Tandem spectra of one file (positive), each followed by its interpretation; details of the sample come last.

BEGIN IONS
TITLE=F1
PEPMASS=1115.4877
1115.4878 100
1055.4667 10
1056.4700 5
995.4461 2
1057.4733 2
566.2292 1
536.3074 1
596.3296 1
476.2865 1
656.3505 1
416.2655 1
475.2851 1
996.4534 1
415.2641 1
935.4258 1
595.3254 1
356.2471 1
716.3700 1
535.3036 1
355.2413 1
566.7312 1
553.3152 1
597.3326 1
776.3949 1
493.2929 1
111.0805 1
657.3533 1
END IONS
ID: Losses from the precursor: C2H4O2 to 1055.4667. Small ions: 111.0805 C7H11O+. Formula: undetermined. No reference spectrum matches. Eluted at 398 s.

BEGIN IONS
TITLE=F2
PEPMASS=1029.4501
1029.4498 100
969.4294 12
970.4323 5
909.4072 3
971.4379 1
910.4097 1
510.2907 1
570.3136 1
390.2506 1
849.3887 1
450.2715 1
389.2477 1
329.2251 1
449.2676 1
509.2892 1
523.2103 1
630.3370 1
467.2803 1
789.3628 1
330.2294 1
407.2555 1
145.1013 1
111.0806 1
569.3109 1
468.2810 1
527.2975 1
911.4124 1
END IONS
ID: Losses from the precursor: C2H4O2 to 969.4294. Small ions: 145.1013 C11H13+, 111.0806 C7H11O+. Formula: undetermined. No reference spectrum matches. Eluted at 390 s.

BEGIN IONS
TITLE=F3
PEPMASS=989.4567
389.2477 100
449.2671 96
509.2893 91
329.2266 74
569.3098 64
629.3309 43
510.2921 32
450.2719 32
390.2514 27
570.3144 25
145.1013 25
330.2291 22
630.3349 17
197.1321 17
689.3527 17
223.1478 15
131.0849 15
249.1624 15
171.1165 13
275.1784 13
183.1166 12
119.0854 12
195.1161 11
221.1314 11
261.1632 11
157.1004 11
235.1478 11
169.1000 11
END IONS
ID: Small ions: 171.1165 C13H15+, 145.1013 C11H13+, 119.0854 C9H11+. Formula: undetermined. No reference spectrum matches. Eluted at 391 s.

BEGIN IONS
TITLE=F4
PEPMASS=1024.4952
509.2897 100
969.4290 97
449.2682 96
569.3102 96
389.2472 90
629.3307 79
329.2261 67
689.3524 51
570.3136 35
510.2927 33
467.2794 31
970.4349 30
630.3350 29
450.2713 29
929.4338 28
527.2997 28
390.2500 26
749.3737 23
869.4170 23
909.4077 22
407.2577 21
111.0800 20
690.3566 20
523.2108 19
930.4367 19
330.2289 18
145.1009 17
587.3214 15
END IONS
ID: Small ions: 145.1009 C11H13+. Formula: undetermined. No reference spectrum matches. Eluted at 390 s.

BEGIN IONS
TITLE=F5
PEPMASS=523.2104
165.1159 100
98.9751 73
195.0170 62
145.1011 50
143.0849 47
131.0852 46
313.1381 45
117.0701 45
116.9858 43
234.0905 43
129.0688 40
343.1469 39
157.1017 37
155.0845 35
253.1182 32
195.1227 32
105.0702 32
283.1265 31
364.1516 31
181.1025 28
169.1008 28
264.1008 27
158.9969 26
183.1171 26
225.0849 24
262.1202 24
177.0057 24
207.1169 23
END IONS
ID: Losses from the precursor: C6H12O6 to 343.1469. Small ions: 169.1008 C13H13+, 157.1017 C12H13+, 145.1011 C11H13+, 131.0852 C10H11+, 117.0701 C9H9+, 105.0702 C8H9+. Formula: undetermined. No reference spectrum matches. Eluted at 390 s.

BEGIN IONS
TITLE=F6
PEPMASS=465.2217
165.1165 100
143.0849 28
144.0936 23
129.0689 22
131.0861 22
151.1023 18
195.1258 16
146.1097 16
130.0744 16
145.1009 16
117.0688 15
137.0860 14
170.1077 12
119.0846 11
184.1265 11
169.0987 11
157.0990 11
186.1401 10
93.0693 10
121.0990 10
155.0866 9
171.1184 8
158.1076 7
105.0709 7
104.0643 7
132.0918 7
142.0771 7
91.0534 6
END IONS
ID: Small ions: 145.1009 C11H13+, 131.0861 C10H11+, 93.0693 C7H9+. Formula: undetermined. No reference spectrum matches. Eluted at 390 s.

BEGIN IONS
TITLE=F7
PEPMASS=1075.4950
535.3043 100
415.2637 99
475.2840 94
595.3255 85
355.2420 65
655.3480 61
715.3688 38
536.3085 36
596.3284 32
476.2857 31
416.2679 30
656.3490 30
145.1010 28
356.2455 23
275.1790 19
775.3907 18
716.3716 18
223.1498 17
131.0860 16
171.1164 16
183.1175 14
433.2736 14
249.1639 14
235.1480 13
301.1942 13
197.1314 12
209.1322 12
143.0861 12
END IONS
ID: Small ions: 171.1164 C13H15+, 145.1010 C11H13+, 143.0861 C11H11+, 131.0860 C10H11+. Formula: undetermined. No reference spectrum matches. Eluted at 397 s.

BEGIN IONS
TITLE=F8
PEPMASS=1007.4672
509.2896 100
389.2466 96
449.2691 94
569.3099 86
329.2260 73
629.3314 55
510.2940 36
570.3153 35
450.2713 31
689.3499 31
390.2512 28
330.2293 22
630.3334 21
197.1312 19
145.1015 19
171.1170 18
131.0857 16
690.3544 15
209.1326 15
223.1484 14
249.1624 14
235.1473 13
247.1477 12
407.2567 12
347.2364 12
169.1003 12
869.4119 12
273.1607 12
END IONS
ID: Small ions: 171.1170 C13H15+, 145.1015 C11H13+, 131.0857 C10H11+. Formula: undetermined. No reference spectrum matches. Eluted at 392 s.

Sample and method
Source given for the study: food metagenome
Mass spectrometer: maXis
Sample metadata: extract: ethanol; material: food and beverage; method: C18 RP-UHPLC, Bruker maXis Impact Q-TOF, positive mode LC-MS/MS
Dataset: Global Foodomics dataset 3500
